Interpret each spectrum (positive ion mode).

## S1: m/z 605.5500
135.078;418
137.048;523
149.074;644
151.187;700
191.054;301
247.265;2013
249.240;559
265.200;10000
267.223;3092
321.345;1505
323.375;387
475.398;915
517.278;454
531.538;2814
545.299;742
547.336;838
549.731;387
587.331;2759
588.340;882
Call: Composition C39H73O4+; not identified further. A better scan would help confirm this. Elutes at 7.2 min.

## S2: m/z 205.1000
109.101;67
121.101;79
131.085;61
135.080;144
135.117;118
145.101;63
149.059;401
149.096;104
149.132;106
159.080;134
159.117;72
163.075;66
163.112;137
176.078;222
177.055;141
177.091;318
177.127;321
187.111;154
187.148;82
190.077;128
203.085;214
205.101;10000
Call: Low-mass fragments fit 131.085 C10H11+, 109.101 C8H13+. Elutes at 7.3 min.

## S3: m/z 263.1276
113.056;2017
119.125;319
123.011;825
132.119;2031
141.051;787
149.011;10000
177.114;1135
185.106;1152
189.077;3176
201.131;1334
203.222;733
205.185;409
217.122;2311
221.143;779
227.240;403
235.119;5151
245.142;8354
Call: Composition C15H19O4+; not identified further. A better scan would help confirm this. Much of the strong signal is not assigned to this ion. Elutes at 7.4 min.

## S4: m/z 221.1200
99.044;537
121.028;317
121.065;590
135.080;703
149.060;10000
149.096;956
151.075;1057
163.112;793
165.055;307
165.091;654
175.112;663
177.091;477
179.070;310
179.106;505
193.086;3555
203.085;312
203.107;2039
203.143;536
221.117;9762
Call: No annotation. Elutes at 7.5 min.

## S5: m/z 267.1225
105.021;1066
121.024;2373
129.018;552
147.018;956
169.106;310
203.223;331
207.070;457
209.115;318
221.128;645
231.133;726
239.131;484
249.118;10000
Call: Best ion formula, uncertain: C14H19O5+. A better scan would help confirm this. Much of the strong signal is not assigned to this ion. Elutes at 7.7 min.

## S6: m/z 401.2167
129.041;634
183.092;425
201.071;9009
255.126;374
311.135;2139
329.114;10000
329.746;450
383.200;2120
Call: Composition C20H33O8+; not identified further. A better scan would help confirm this. Much of the strong signal is not assigned to this ion. Elutes at 7.8 min.

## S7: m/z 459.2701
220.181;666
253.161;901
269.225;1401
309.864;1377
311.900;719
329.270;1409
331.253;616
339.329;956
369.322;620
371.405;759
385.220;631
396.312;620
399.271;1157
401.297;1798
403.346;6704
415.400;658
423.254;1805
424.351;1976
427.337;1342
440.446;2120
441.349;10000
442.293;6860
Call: Composition C22H39N2O8+; not identified further. Another ion of the same compound would help confirm this. Much of the strong signal is not assigned to this ion. Elutes at 7.8 min.

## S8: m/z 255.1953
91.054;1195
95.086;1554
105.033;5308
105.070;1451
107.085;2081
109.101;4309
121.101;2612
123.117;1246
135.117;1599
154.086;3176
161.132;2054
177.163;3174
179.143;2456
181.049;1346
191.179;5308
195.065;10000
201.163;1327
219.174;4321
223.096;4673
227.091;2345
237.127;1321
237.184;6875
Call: Ion C15H27O3+, likely [M+H]+ of C15H26O3; structure open. Estimated probability 0.92. Elutes at 7.9 min.

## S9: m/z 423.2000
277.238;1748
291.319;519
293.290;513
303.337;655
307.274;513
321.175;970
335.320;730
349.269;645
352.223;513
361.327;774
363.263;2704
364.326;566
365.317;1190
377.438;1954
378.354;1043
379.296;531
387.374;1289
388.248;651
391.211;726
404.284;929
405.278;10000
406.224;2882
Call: Best ion formula, uncertain: C20H32NaO8+. Another ion of the same compound would help confirm this. Much of the strong signal is not assigned to this ion. Elutes at 7.9 min.

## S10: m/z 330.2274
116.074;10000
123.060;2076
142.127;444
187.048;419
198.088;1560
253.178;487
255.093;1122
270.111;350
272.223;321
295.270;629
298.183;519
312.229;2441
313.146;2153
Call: Best ion formula, uncertain: C17H32NO5+. Much of the strong signal is not assigned to this ion. Elutes at 7.9 min.

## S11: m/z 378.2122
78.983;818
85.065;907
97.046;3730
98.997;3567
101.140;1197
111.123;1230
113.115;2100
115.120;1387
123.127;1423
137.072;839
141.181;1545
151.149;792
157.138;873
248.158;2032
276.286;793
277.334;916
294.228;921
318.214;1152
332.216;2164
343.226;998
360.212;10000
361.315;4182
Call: Low-mass fragments fit 151.149 C11H19+, 85.065 C5H9O+. Elutes at 8.0 min.

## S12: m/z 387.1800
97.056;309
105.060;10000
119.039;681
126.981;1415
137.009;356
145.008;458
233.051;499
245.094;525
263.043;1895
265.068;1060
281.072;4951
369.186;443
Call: Best ion formula, uncertain: C22H27O6+. Another ion of the same compound would help confirm this. Much of the strong signal is not assigned to this ion. Elutes at 8.2 min.

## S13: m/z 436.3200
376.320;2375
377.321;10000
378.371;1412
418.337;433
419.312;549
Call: Ranked ion formulas (unconfirmed): C29H42NO2+, score 0.65. Top candidate: [M+H]+ of C29H41NO2. Elutes at 8.5 min.

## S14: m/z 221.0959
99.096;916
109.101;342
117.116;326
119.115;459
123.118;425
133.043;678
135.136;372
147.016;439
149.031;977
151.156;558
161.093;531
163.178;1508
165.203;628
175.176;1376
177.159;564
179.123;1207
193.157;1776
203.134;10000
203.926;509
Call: Composition C16H13O+; not identified further. A better scan would help confirm this. Much of the strong signal is not assigned to this ion. Elutes at 8.6 min.

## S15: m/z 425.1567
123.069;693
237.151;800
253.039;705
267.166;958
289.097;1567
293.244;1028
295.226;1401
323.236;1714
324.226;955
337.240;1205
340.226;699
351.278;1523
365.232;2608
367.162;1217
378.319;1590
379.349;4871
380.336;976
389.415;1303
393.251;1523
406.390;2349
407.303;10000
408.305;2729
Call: Best ion formula, uncertain: C22H26NaO7+. Elutes at 8.7 min.

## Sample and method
Organism or sample type: Homo sapiens
Acquired on: LTQ Orbitrap Velos
Study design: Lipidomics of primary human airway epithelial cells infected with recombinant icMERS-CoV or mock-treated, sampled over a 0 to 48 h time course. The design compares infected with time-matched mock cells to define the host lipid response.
Preparation in this study: MPLEx chloroform/methanol extraction of cells; lipid (organic) phase dried and analysed by reversed-phase LC-MS/MS on LTQ Orbitrap Velos, positive mode, HSS T3 column.
Method: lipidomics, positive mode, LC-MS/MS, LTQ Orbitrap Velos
Extract: MPLEx chloroform/methanol, lipid phase
Treatment: mock infection
Material: primary human airway epithelial cells
Time: 48 h
Study: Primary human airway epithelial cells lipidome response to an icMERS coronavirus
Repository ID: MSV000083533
